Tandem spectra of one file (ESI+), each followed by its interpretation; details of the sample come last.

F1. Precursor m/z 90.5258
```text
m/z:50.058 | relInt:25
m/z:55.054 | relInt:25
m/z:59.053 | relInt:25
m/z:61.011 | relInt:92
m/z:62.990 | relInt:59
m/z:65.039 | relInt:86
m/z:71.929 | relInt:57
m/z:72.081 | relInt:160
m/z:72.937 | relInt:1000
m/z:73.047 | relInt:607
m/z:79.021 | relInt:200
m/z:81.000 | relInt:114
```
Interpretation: No formula scored well. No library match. tR 4.7 min.

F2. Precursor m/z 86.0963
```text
m/z:53.002 | relInt:54
m/z:54.047 | relInt:16
m/z:59.018 | relInt:17
m/z:69.034 | relInt:18
m/z:69.070 | relInt:151 | ion:C5H9+ loss of NH3
m/z:72.100 | relInt:19
m/z:86.096 | relInt:1000 | ion:C5H12N+ (precursor)
```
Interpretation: Composition C5H12N+; not identified further. This scan alone may not settle the call. tR 4.5 min.

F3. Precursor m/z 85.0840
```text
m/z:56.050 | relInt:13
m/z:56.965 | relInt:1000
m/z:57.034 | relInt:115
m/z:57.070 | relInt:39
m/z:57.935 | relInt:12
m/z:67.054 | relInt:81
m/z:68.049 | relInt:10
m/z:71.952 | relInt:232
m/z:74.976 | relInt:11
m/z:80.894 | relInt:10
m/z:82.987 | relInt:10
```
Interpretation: Composition C5H10N+; not identified further. What was isolated is the M+1 isotope of that ion. tR 4.7 min.

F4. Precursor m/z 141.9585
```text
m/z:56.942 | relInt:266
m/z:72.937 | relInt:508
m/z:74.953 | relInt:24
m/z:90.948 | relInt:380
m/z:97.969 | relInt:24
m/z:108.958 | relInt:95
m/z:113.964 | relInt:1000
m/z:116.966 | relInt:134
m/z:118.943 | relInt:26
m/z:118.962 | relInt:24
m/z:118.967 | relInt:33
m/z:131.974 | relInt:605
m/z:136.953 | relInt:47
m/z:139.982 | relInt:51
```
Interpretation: Reads as inorganic or metal-containing ion. tR 4.7 min.

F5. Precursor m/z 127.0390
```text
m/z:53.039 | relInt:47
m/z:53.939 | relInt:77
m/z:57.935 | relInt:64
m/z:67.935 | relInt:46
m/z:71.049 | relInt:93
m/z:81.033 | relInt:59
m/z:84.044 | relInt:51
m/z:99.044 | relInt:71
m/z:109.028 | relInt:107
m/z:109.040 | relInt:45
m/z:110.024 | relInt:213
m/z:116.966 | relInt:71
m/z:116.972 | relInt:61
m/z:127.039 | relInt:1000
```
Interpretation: Precursor loses H2O to 109.028, CO to 99.044, CH2O2 to 81.033, C2H2O3 to 53.039. By mass alone: 109.028 C6H5O2+, 99.044 C5H7O2+, 81.033 C5H5O+, 71.049 C4H7O+, 53.039 C4H5+. No formula scored well. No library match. tR 4.7 min.

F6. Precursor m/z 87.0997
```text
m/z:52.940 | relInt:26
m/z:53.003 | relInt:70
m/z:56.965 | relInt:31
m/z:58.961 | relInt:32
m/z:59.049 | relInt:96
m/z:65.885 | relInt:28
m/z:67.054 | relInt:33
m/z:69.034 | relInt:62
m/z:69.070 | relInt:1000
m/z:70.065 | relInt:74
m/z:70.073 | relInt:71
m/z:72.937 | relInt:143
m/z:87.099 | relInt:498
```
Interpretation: Composition C5H12N+; not identified further. What was isolated is the M+1 isotope of that ion. tR 4.7 min.

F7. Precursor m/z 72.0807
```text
m/z:53.039 | relInt:15
m/z:55.055 | relInt:697 | ion:C4H7+ loss of NH3
m/z:56.050 | relInt:34 | ion:C3H6N+ loss of CH4
m/z:57.058 | relInt:218
m/z:60.520 | relInt:14
m/z:60.958 | relInt:13
m/z:72.081 | relInt:1000 | ion:C4H10N+ (precursor)
```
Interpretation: Composition C4H10N+; not identified further. tR 4.6 min.

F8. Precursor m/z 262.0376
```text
m/z:116.053 | relInt:34
m/z:136.076 | relInt:353 | ion:C8H10NO+ tyrosine immonium
m/z:165.055 | relInt:84 | ion:C9H9O3+ loss of H3NO3S
m/z:182.081 | relInt:53 | ion:C9H12NO3+ (piece *Oc1ccc(CC(N)C(=O)O)cc1)
m/z:193.988 | relInt:149
m/z:200.065 | relInt:24
m/z:216.032 | relInt:1000 | ion:C8H10NO4S+ loss of CH2O2
m/z:262.038 | relInt:148 | ion:C9H12NO6S+ (precursor)
```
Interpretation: Likely tyrosine O-sulfate, NC(Cc1ccc(OS(=O)(=O)O)cc1)C(=O)O (C9H11NO6S, [M+H]+). Likely class: Carboxylic acids and derivatives. tR 4.6 min.
Candidates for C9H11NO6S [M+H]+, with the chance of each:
  tyrosine O-sulfate, NC(Cc1ccc(OS(=O)(=O)O)cc1)C(=O)O 74%
  none of these 26%

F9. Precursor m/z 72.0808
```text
m/z:53.039 | relInt:19
m/z:55.055 | relInt:695 | ion:C4H7+ loss of NH3
m/z:56.050 | relInt:29 | ion:C3H6N+ loss of CH4
m/z:57.058 | relInt:221
m/z:60.520 | relInt:16
m/z:69.027 | relInt:11
m/z:72.081 | relInt:1000 | ion:C4H10N+ (precursor)
```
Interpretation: Composition C4H10N+; not identified further. tR 4.5 min.

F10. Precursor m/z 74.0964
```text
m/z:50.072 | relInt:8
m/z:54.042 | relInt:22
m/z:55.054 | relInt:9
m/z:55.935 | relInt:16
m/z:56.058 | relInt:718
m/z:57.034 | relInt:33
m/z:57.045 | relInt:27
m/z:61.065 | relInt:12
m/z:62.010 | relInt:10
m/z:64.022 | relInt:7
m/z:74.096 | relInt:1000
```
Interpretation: Composition C4H12N+; not identified further. tR 4.7 min.

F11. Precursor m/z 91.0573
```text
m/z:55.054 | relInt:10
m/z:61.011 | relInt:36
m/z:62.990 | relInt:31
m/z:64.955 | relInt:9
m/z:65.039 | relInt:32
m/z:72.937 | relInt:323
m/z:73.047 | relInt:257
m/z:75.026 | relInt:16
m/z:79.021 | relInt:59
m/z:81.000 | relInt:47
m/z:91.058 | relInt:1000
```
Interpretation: Precursor loses H2O to 73.047. No formula scored well. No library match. tR 4.7 min.

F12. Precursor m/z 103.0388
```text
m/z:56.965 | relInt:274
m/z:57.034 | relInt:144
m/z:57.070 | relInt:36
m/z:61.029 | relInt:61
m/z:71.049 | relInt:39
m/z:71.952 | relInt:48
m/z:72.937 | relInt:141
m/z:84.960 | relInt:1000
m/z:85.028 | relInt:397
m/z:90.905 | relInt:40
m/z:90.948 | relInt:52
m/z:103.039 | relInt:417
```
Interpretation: Likely formula C4H6O3 ([M+H]+, ion C4H7O3+). Some main peaks are unassigned, so the spectrum may be mixed. tR 4.7 min.

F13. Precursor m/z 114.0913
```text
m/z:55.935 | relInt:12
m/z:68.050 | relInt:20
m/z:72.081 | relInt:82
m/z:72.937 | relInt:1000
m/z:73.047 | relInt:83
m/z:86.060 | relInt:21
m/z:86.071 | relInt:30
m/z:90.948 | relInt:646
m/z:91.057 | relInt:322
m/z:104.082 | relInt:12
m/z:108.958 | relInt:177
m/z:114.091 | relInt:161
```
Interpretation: Composition C6H12NO+; not identified further. This ion alone may not settle the call. Some main peaks are unassigned, so the spectrum may be mixed. tR 4.5 min.

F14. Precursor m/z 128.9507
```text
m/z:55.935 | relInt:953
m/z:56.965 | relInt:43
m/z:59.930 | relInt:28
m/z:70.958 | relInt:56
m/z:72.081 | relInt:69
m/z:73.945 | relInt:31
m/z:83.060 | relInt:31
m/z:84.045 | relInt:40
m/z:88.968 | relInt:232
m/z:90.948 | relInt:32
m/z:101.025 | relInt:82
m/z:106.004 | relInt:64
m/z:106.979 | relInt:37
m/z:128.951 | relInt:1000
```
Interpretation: Reads as inorganic or metal-containing ion. tR 4.5 min.

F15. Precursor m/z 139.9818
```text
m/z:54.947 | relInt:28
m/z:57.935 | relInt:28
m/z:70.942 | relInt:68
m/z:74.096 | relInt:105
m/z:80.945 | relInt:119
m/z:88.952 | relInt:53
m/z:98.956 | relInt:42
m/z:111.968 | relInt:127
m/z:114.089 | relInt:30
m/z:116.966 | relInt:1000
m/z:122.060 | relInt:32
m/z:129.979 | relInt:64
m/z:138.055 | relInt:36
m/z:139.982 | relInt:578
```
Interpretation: Reads as inorganic or metal-containing ion. tR 4.7 min.

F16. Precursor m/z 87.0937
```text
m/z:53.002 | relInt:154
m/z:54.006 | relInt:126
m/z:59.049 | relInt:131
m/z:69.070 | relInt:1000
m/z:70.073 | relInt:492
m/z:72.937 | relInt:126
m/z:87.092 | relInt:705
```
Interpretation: No formula scored well. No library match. tR 4.6 min.

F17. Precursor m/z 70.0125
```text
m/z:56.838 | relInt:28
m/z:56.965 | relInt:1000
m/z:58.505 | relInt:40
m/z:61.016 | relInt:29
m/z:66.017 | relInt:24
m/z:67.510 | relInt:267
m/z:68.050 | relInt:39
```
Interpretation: Reads as inorganic or metal-containing ion. tR 4.8 min.

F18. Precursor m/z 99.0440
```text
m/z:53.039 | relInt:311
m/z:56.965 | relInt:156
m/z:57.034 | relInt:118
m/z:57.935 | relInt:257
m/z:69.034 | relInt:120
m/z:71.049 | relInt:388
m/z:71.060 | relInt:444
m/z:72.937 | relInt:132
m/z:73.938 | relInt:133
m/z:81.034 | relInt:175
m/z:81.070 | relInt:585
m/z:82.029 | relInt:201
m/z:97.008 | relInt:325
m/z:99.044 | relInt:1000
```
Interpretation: Composition C5H7O2+; not identified further. tR 4.5 min.

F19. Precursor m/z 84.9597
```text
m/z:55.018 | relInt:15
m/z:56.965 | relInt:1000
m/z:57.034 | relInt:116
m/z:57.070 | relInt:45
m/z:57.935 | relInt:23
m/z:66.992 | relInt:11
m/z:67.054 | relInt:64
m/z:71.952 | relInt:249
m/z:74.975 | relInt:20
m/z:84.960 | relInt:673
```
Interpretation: Precursor loses CO to 56.965. No formula scored well. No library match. tR 4.6 min.

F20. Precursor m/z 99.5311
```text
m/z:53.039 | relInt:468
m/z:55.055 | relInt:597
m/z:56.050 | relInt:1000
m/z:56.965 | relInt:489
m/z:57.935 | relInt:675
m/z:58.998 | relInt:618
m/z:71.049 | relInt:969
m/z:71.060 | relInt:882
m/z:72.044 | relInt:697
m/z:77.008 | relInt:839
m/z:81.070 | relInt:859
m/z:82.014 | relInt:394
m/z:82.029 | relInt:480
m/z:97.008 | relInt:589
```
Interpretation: No formula scored well. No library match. tR 4.5 min.

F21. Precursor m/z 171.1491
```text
m/z:55.054 | relInt:13
m/z:72.044 | relInt:256 | ion:C3H6NO+ loss of C6H13N
m/z:83.086 | relInt:62 | ion:C6H11+ loss of C3H8N2O
m/z:89.071 | relInt:531 | ion:C3H9N2O+ loss of C6H10
m/z:116.065 | relInt:10
m/z:116.966 | relInt:17
m/z:141.970 | relInt:21
m/z:146.840 | relInt:10
m/z:152.200 | relInt:10
m/z:171.149 | relInt:1000 | ion:C9H19N2O+ (precursor)
```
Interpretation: Likely formula C9H18N2O ([M+H]+, ion C9H19N2O+). tR 4.5 min.
Candidates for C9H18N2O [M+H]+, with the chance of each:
  3-Cyclohexyl-1,1-dimethylurea, CN(C)C(=O)NC1CCCCC1 28%
  none of these 72%

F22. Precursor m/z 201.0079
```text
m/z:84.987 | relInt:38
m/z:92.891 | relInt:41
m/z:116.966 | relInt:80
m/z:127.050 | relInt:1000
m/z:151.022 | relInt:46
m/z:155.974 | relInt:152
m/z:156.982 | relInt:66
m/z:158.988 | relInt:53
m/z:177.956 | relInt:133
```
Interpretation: Reads as inorganic or metal-containing ion. This scan alone may not settle the call. tR 4.7 min.

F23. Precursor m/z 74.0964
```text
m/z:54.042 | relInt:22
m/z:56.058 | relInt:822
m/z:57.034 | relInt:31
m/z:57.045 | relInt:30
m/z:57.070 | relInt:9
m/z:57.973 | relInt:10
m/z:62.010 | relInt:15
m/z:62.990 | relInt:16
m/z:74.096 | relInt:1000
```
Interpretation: Composition C4H12N+; not identified further. tR 4.5 min.

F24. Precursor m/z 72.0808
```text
m/z:53.039 | relInt:15
m/z:55.055 | relInt:702 | ion:C4H7+ loss of NH3
m/z:56.050 | relInt:32 | ion:C3H6N+ loss of CH4
m/z:57.058 | relInt:222
m/z:60.520 | relInt:15
m/z:60.958 | relInt:10
m/z:72.081 | relInt:1000 | ion:C4H10N+ (precursor)
```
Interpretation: Composition C4H10N+; not identified further. tR 4.8 min.

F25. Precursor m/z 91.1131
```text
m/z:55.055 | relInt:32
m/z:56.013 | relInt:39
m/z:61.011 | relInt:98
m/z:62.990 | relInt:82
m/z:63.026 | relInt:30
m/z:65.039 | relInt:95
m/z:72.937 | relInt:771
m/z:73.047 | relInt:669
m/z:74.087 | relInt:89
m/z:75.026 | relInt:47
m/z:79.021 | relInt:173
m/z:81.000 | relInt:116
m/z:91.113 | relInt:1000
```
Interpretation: Precursor loses NH3 to 74.087. No formula scored well. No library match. tR 4.5 min.

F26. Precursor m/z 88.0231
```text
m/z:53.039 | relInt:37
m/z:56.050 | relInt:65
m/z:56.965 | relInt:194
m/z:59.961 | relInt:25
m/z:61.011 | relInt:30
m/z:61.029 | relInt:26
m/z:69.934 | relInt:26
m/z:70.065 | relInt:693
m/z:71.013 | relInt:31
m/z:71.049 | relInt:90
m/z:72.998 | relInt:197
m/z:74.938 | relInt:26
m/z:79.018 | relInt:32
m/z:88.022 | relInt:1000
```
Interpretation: By mass alone: 56.050 C3H6N+. No formula scored well. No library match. tR 4.5 min.

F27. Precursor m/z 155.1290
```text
m/z:55.935 | relInt:132
m/z:57.045 | relInt:57 | ion:C2H5N2+ loss of C5H10N2
m/z:71.060 | relInt:256 | ion:C3H7N2+ loss of C4H8N2
m/z:72.937 | relInt:73
m/z:85.076 | relInt:34 | ion:C4H9N2+ loss of C3H6N2
m/z:90.948 | relInt:83
m/z:95.085 | relInt:21
m/z:108.958 | relInt:39
m/z:113.963 | relInt:156
m/z:124.087 | relInt:599 | ion:C6H10N3+ loss of CH5N
m/z:128.951 | relInt:106
m/z:131.974 | relInt:100
m/z:146.961 | relInt:124
m/z:155.129 | relInt:1000 | ion:C7H15N4+ (precursor)
```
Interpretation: Likely formula C7H14N4 ([M+H]+, ion C7H15N4+). tR 4.7 min.
Candidates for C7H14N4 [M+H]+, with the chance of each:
  1-(3-cyanopropyl)-2,3-dimethylguanidine, CN=C(NC)NCCCC#N 18%
  none of these 82%

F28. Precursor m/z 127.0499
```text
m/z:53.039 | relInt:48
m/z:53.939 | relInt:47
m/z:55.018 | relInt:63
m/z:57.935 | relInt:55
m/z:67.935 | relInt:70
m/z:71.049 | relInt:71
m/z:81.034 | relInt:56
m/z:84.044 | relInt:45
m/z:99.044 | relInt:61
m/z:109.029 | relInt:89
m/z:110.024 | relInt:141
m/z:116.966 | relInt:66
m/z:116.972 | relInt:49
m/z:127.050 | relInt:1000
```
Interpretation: Likely Thymine, Cc1cnc(O)nc1O (C5H6N2O2, [M+H]+). tR 4.7 min.

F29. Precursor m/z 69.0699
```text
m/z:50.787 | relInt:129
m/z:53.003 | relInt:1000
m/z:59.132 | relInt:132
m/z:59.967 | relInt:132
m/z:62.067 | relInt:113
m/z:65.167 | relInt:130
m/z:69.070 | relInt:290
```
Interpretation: Tentative composition C5H9+. This scan alone may not settle the call. tR 4.5 min.

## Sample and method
Sample origin: Homo sapiens
Preparation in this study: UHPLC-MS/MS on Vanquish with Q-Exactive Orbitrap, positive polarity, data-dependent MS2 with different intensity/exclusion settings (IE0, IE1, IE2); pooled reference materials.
Sample metadata: material: serum; method: LC-MS/MS positive, data-dependent MS2 setting IE0
Study: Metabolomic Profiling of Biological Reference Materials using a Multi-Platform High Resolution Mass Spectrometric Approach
